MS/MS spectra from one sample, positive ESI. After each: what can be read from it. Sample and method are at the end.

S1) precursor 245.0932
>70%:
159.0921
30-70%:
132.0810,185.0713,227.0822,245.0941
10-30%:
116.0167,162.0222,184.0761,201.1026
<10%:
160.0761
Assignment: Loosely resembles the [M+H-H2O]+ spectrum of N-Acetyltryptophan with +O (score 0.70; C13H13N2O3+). Tentative formulas, best first: C13H13N2O3+ (score 0.82, explains 84%). If right, neutral C13H12N2O3, [M+H]+. Under C13H13N2O3+: fragments: 227.0822 C13H11N2O2+, 201.1026 C12H13N2O+, 185.0713 C11H9N2O+, 184.0761 C12H10NO+, 160.0761 C10H10NO+, 159.0921 C10H11N2+, 132.0810 C9H10N+. Mass differences fit H2O to 227.0822, CO2 to 201.1026, C2H4O2 to 185.0713, C3H2O3 to 159.0921. RT = 606 s

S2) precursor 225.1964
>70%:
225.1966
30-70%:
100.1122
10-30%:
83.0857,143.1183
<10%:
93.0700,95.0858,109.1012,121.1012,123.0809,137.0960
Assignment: Tentatively Dicyclohexylurea, O=C(NC1CCCCC1)NC1CCCCC1 (C13H24N2O, [M+H]+). RT = 656 s.
Annotated peaks: 83.0857 = C6H11+; 93.0700 = C7H9+; 95.0858 = C7H11+; 100.1122 = C6H14N+; 109.1012 = C8H13+; 121.1012 = C9H13+; 123.0809 = C8H11O+; 137.0960 = C9H13O+; 143.1183 = C7H15N2O+; 225.1966 = C13H25N2O+ (precursor)
Structure candidates for C13H24N2O [M+H]+, most likely first: 0.68 Dicyclohexylurea, O=C(NC1CCCCC1)NC1CCCCC1; 0.32 none of these

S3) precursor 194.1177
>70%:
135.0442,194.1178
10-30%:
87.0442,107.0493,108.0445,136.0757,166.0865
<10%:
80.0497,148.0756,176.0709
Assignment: Ion C11H16NO2+, likely [M+H]+ of C11H15NO2; structure open. RT = 648 s.
Annotated peaks: 80.0497 = C5H6N+; 87.0442 = C4H7O2+; 107.0493 = C7H7O+; 108.0445 = C6H6NO+; 135.0442 = C8H7O2+; 136.0757 = C8H10NO+; 148.0756 = C9H10NO+; 166.0865 = C9H12NO2+; 194.1178 = C11H16NO2+ (precursor)
Structure candidates, most likely first: 0.05 isoproterenol, CC(C)NCC(O)c1ccc(O)c(O)c1 as [M+H-H2O]+; 0.05 2-phenyl-2-(propylamino)acetic acid, CCCNC(C(=O)O)c1ccccc1 as [M+H]+; 0.03 2-phenyl-2-(propan-2-ylamino)acetic acid, CC(C)NC(C(=O)O)c1ccccc1 as [M+H]+; 0.87 none of these

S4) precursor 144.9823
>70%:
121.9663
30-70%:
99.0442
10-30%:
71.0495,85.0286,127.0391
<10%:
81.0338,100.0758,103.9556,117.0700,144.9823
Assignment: Reads as inorganic or metal-containing ion. This scan alone may not settle the call. RT = 649 s

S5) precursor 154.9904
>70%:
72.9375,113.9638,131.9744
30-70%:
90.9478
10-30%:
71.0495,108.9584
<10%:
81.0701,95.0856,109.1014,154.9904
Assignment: Reads as inorganic or metal-containing ion. RT = 648 s

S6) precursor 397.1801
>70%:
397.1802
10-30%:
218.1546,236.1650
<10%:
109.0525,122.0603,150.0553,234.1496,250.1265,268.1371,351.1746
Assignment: Tentative formulas, best first: C19H29N2O5S+ (score 0.58, explains 100%). If right, neutral C19H28N2O5S, [M+H]+. Under C19H29N2O5S+: peaks explained: 351.1746 C18H27N2O3S+, 268.1371 C14H22NO2S+, 250.1265 C14H20NOS+, 236.1650 C14H22NO2+, 234.1496 C14H20NO2+, 218.1546 C14H20NO+, 150.0553 C8H8NO2+, 122.0603 C7H8NO+. Mass differences fit CH2O2 to 351.1746, C5H7NO3 to 268.1371. RT = 589 s

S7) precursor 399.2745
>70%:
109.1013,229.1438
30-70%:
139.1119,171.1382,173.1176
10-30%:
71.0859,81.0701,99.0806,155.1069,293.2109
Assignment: Ion C22H39O6+, likely [M+H]+ of C22H38O6; structure open. RT = 629 s.
Annotated peaks: 71.0859 = C5H11+; 81.0701 = C6H9+; 99.0806 = C6H11O+; 109.1013 = C8H13+; 139.1119 = C9H15O+; 155.1069 = C9H15O2+; 171.1382 = C10H19O2+; 173.1176 = C9H17O3+; 229.1438 = C12H21O4+; 293.2109 = C18H29O3+

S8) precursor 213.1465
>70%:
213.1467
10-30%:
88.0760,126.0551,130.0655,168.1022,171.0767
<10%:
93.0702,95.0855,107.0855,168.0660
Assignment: Best ion formula, uncertain: C10H22NaO3+. RT = 605 s

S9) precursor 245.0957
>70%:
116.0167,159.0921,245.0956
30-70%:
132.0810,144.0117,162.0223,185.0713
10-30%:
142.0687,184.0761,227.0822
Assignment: Composition C10H17N2O3S+; not identified further. Class: Carboxylic acids and derivatives. This scan alone may not settle the call. RT = 605 s.
Annotated peaks: 116.0167 = C4H6NOS+; 132.0810 = C9H10N+; 142.0687 = C7H12NS+; 144.0117 = C5H6NO2S+; 159.0921 = C10H11N2+; 162.0223 = C5H8NO3S+; 245.0956 = C10H17N2O3S+ (precursor)

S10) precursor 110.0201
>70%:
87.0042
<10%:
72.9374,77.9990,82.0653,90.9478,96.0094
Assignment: Probably not a sample metabolite as such: magnesium adduct ion, MgC2H4N3O+. RT = 633 s

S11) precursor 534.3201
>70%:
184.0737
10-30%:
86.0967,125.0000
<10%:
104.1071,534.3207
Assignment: Likely the lipid PC 18:2 (C26H48NO8P, [M+H]+). RT = 624 s.
Annotated peaks: 86.0967 = C5H12N+; 125.0000 = C2H6O4P+; 184.0737 = C5H15NO4P+; 534.3207 = C26H49NO8P+ (precursor)

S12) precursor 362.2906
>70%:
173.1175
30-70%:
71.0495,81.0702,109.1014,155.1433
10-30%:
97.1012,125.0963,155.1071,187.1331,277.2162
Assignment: Likely the lipid FA 19:1;O3 (C19H36O5, [M+NH4]+). RT = 644 s.
Annotated peaks: 71.0495 = C4H7O+; 81.0702 = C6H9+; 97.1012 = C7H13+; 109.1014 = C8H13+; 125.0963 = C8H13O+; 155.1071 = C9H15O2+; 155.1433 = C10H19O+; 173.1175 = C9H17O3+; 187.1331 = C10H19O3+; 277.2162 = C18H29O2+

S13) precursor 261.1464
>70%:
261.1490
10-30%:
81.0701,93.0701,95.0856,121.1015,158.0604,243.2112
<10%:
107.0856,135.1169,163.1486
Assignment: Low-mass fragments fit 163.1486 C12H19+, 135.1169 C10H15+, 121.1015 C9H13+, 107.0856 C8H11+, 95.0856 C7H11+, 93.0701 C7H9+, 81.0701 C6H9+. RT = 596 s

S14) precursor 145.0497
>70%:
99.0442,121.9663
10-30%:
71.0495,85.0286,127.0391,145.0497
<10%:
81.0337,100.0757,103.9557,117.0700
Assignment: Composition C6H9O4+; not identified further. RT = 622 s.
Annotated peaks: 71.0495 = C4H7O+; 81.0337 = C5H5O+; 85.0286 = C4H5O2+; 99.0442 = C5H7O2+; 127.0391 = C6H7O3+; 145.0497 = C6H9O4+ (precursor)

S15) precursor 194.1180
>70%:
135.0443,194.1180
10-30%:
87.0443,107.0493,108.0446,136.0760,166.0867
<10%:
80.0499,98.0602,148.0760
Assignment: Ion C11H16NO2+, likely [M+H]+ of C11H15NO2; structure open. RT = 612 s.
Annotated peaks: 80.0499 = C5H6N+; 87.0443 = C4H7O2+; 107.0493 = C7H7O+; 108.0446 = C6H6NO+; 135.0443 = C8H7O2+; 136.0760 = C8H10NO+; 148.0760 = C9H10NO+; 166.0867 = C9H12NO2+; 194.1180 = C11H16NO2+ (precursor)
Structure candidates, most likely first: 0.05 isoproterenol, CC(C)NCC(O)c1ccc(O)c(O)c1 as [M+H-H2O]+; 0.05 2-phenyl-2-(propylamino)acetic acid, CCCNC(C(=O)O)c1ccccc1 as [M+H]+; 0.03 2-phenyl-2-(propan-2-ylamino)acetic acid, CC(C)NC(C(=O)O)c1ccccc1 as [M+H]+; 0.87 none of these

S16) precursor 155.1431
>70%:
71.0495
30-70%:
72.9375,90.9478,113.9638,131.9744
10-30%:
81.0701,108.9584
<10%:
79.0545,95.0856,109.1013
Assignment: Ion C10H19O+, likely [M+H]+ of C10H18O; structure open. Some main peaks are unassigned, so the spectrum may be mixed. RT = 645 s

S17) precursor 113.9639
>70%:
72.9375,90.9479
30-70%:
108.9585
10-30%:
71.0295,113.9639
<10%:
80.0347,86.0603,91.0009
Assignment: Probably not a sample metabolite as such: iron adduct ion, FeC2H4NO+. RT = 613 s

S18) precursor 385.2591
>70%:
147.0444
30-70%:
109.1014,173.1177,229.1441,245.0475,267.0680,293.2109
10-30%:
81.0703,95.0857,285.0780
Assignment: A weak lead: MG 18:3;O2, C21H36O6, [M+H]+. RT = 592 s.
Annotated peaks: 81.0703 = C6H9+; 95.0857 = C7H11+; 109.1014 = C8H13+; 147.0444 = C9H7O2+; 173.1177 = C9H17O3+; 229.1441 = C12H21O4+; 293.2109 = C18H29O3+

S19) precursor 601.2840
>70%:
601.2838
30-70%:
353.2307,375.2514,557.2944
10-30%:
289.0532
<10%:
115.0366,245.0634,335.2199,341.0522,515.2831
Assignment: Best ion formula, uncertain: C27H46NaO13+. RT = 615 s.
Annotated peaks: 115.0366 = C3H8NaO3+; 245.0634 = C8H14NaO7+; 289.0532 = C9H14NaO9+; 335.2199 = C18H32NaO4+; 353.2307 = C18H34NaO5+; 375.2514 = C21H36NaO4+; 515.2831 = C24H44NaO10+; 557.2944 = C26H46NaO11+; 601.2838 = C27H46NaO13+ (precursor)

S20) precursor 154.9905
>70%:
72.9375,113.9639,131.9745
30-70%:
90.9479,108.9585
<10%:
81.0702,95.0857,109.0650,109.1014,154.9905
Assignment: Reads as inorganic or metal-containing ion. RT = 601 s

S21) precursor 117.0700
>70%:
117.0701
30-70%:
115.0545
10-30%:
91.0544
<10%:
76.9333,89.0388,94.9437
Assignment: Composition C9H9+; not identified further. RT = 593 s

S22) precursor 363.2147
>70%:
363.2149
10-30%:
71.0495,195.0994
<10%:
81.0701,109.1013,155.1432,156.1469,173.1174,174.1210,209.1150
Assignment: Best ion formula, uncertain: C19H32NaO5+. RT = 634 s.
Annotated peaks: 71.0495 = C4H7O+; 81.0701 = C6H9+; 109.1013 = C8H13+; 155.1432 = C10H19O+; 173.1174 = C9H17O3+; 195.0994 = C9H16NaO3+; 209.1150 = C10H18NaO3+; 363.2149 = C19H32NaO5+ (precursor)

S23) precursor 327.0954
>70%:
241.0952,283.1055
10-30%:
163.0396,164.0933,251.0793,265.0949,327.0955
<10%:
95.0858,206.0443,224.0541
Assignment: Ion C15H16N2NaO5+, likely [M+Na]+ of C15H16N2O5; structure open. RT = 608 s.
Annotated peaks: 163.0396 = C9H7O3+; 224.0541 = C8H11NNaO5+; 241.0952 = C12H14N2NaO2+; 251.0793 = C13H12N2NaO2+; 265.0949 = C14H14N2NaO2+; 283.1055 = C14H16N2NaO3+; 327.0955 = C15H16N2NaO5+ (precursor)
Structure candidates for C15H16N2O5 [M+Na]+, most likely first: 0.17 COC(=O)C(Cc1c[nH]c2ccccc12)NC(=O)CC(=O)O (in silico); 0.83 none of these

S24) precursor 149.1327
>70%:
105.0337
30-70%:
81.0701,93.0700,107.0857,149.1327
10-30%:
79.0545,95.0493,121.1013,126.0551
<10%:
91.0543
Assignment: Composition C11H17+; not identified further. RT = 637 s

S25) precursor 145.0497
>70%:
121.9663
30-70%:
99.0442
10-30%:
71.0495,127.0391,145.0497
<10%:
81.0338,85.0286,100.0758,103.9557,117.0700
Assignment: Composition C6H9O4+; not identified further. RT = 650 s

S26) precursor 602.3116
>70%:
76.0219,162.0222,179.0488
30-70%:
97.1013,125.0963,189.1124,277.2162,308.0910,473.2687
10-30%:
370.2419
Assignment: Ion C28H48N3O9S+, likely [M+H]+ of C28H47N3O9S; structure open. Class: Carboxylic acids and derivatives. RT = 621 s.
Annotated peaks: 76.0219 = C2H6NS+; 97.1013 = C7H13+; 125.0963 = C8H13O+; 162.0222 = C5H8NO3S+; 189.1124 = C9H17O4+; 277.2162 = C18H29O2+; 370.2419 = C20H36NO3S+; 473.2687 = C23H41N2O6S+

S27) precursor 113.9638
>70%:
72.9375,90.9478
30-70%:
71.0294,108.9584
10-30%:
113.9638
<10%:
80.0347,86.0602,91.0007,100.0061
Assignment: Probably not a sample metabolite as such: iron adduct ion, FeC2H4NO+. RT = 642 s

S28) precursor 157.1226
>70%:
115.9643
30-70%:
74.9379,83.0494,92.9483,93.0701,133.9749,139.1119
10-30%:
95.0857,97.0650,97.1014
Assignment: Ion C9H17O2+, likely [M+H]+ of C9H16O2; structure open. RT = 616 s

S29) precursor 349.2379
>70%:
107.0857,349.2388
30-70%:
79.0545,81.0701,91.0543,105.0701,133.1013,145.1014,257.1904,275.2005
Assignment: A weak lead: MG 18:4;O, C21H34O5, [M+H-H2O]+. RT = 625 s.
Annotated peaks: 79.0545 = C6H7+; 81.0701 = C6H9+; 91.0543 = C7H7+; 105.0701 = C8H9+; 107.0857 = C8H11+; 133.1013 = C10H13+; 145.1014 = C11H13+; 257.1904 = C18H25O+; 275.2005 = C18H27O2+; 349.2388 = C21H33O4+ (precursor)

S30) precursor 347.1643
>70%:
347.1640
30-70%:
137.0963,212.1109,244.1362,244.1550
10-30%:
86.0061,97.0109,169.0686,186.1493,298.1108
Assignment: Tentative formulas, best first: C15H27N2O5S+ (score 0.60, explains 100%). If right, neutral C15H26N2O5S, [M+H]+. Under C15H27N2O5S+: fragments: 298.1108 C14H20NO4S+, 244.1550 C12H22NO4+, 244.1362 C12H22NO2S+, 212.1109 C11H18NOS+, 186.1493 C10H20NO2+, 169.0686 C9H13OS+, 137.0963 C9H13O+, 97.0109 C5H5S+, 86.0061 C3H4NS+. RT = 593 s

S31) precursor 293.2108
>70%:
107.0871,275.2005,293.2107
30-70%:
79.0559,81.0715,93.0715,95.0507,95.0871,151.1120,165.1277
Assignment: Composition C18H29O3+; not identified further. This scan alone may not settle the call. Some main peaks are unassigned, so the spectrum may be mixed. RT = 660 s

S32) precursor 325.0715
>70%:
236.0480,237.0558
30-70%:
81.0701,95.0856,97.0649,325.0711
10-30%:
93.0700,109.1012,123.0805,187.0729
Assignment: Tentative formulas, best first: C18H13O6+ (score 0.79, explains 83%). If right, neutral C18H12O6, [M+H]+. Low-mass fragments fit 123.0805 C8H11O+, 109.1012 C8H13+, 97.0649 C6H9O+, 95.0856 C7H11+, 93.0700 C7H9+, 81.0701 C6H9+. RT = 661 s

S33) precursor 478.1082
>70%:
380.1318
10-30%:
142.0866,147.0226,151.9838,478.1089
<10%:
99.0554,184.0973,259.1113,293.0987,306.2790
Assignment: Mass differences fit H3PO4 to 380.1318. Low-mass fragments fit 142.0866 C7H12NO2+, 99.0554 C4H7N2O+. RT = 593 s

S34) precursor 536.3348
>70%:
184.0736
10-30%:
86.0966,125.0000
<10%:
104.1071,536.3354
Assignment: Ion C26H51NO8P+, likely [M+H]+ of C26H50NO8P; structure open. Class: Glycerophospholipids. RT = 647 s.
Annotated peaks: 86.0966 = C5H12N+; 125.0000 = C2H6O4P+; 184.0736 = C5H15NO4P+; 536.3354 = C26H51NO8P+ (precursor)

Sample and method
Source: Solanum lycopersicum
MS platform: Q Exactive
Extract: methanol-water (1:1)
Method: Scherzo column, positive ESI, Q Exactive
Material: Mesocarp
Dataset: Tomato Endophyte Positive Mode
